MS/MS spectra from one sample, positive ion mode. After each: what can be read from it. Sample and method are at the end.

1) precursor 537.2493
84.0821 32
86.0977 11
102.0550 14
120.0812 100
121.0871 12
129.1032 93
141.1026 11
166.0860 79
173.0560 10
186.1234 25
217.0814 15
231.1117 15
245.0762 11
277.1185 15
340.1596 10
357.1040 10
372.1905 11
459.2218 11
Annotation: Fragments with one fitting formula: 102.0550 C4H8NO2+, 86.0977 C5H12N+, 84.0821 C5H10N+. Eluted at 3.6 min.

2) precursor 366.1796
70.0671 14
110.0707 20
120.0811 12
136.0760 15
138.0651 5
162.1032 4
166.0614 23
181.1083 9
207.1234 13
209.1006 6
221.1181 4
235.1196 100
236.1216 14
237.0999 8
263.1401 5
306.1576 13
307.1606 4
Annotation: Losses from the precursor: C2H4O2 to 306.1576. Fragments with one fitting formula: 70.0671 C4H8N+. Eluted at 3.6 min.

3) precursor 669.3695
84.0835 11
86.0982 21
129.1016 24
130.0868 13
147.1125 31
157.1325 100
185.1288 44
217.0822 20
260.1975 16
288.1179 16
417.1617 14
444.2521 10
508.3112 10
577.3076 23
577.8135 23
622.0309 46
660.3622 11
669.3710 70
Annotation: Fragments with one fitting formula: 147.1125 C6H15N2O2+, 86.0982 C5H12N+. Eluted at 3.6 min.

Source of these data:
Source given for the study: food metagenome
MS platform: maXis
Study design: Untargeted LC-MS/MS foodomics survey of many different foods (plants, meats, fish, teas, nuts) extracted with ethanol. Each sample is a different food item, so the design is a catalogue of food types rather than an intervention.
Material: utaka (fish)
Setting: food
Food type: Fish_NS_as_to_type_raw
Extract: ethanol
Method: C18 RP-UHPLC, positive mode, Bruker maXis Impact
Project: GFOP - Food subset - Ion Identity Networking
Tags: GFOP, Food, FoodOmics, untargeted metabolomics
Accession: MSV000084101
